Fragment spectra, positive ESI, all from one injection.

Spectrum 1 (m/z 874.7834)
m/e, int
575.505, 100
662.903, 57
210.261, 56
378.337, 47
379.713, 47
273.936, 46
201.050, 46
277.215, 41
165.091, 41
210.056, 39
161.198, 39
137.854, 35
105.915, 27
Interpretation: The ion is C55H104NO6+. Some main peaks are unassigned, so the spectrum may be mixed. Observed at 14.4 min. Energy setting: 35.

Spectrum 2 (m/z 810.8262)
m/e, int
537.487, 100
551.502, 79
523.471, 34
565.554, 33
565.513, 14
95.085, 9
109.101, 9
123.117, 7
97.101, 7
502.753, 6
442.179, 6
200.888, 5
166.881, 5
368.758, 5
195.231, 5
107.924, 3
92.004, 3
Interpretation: Small ions: 123.117 C9H15+, 109.101 C8H13+, 97.101 C7H13+, 95.085 C7H11+. Formula: undetermined. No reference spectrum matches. The spectrum may be mixed. Observed at 14.5 min. Energy setting: 35.

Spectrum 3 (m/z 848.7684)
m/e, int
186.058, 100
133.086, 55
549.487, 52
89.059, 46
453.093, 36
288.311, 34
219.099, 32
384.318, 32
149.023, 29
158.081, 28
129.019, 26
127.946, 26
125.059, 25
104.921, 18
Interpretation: Best ion formula, uncertain: C53H102NO6+. The spectrum may be mixed. Observed at 14.5 min. Energy setting: 35.

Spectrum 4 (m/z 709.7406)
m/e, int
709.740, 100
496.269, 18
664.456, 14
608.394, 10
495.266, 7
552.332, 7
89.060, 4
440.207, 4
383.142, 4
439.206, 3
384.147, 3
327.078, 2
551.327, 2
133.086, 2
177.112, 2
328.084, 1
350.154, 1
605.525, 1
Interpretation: Small ions: 89.060 C4H9O2+. Formula: undetermined. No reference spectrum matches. The spectrum may be mixed. Observed at 14.6 min. Energy setting: 35.

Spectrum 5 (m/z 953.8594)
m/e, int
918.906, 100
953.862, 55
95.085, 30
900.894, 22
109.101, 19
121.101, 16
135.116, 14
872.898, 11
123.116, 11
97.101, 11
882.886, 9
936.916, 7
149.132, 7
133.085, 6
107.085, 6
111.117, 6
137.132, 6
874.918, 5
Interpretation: Small ions: 149.132 C11H17+, 137.132 C10H17+, 135.116 C10H15+, 123.116 C9H15+, 121.101 C9H13+, 111.117 C8H15+, 109.101 C8H13+, 107.085 C8H11+, 97.101 C7H13+, 95.085 C7H11+. Formula: undetermined. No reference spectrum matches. The spectrum may be mixed. Observed at 14.6 min. Energy setting: 35.

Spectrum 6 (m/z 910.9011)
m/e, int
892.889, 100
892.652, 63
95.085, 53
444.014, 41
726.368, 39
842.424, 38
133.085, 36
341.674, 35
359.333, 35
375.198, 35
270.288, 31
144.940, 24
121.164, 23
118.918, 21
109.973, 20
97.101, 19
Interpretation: Precursor loses H2O to 892.889. Small ions: 97.101 C7H13+, 95.085 C7H11+. Formula: undetermined. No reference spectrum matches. The spectrum may be mixed. Observed at 14.6 min. Energy setting: 35.

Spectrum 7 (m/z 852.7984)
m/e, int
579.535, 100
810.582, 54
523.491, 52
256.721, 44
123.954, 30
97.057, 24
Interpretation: Best ion formula, uncertain: C53H106NO6+. Observed at 14.6 min. Energy setting: 35.

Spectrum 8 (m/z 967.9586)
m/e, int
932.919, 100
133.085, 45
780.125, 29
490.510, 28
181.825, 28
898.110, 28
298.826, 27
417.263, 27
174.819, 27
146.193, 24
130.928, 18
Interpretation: Precursor loses H2O + NH3 to 932.919. Formula: undetermined. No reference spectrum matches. The spectrum may be mixed. Observed at 14.8 min. Energy setting: 35.

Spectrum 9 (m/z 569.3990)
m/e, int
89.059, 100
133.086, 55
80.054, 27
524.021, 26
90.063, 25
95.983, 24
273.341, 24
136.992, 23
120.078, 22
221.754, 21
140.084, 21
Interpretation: Small ions: 89.059 C4H9O2+. Formula: undetermined. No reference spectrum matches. Observed at 14.8 min. Energy setting: 35.

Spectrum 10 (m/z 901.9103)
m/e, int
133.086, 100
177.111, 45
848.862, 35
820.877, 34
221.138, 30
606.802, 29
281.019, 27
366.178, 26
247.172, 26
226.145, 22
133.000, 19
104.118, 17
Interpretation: Best ion formula, uncertain: C60H118NO3+. The selected precursor is its M+1 isotope peak. The spectrum may be mixed. Observed at 14.8 min. Energy setting: 35.

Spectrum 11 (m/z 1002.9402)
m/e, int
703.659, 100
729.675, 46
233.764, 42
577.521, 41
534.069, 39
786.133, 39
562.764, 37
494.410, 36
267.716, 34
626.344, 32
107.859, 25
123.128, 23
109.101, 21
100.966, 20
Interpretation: Best ion formula, uncertain: C64H124NO6+. Observed at 14.9 min. Energy setting: 35.

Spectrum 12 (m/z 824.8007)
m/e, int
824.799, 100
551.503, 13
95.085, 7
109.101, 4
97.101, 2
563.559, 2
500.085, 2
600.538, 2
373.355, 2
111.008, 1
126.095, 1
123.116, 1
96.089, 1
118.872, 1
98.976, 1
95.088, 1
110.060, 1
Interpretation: Small ions: 123.116 C9H15+, 110.060 C6H8NO+, 109.101 C8H13+, 97.101 C7H13+, 95.085 C7H11+. Formula: undetermined. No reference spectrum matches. Observed at 15.0 min. Energy setting: 35.

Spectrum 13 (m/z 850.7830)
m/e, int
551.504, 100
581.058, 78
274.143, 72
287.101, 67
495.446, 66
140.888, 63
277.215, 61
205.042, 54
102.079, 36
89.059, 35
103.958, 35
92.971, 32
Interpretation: Best ion formula, uncertain: C53H104NO6+. Observed at 15.0 min. Energy setting: 35.

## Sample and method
Organism or sample type: Homo sapiens
MS platform: Obitrap ID-X Tribrid
Sample: decomposition stage: Skeletonised; material: tibial bone; clinical group: deceased body donor; time: 219 days post-mortem; method: reversed-phase C18, positive ESI, lipidomics
Data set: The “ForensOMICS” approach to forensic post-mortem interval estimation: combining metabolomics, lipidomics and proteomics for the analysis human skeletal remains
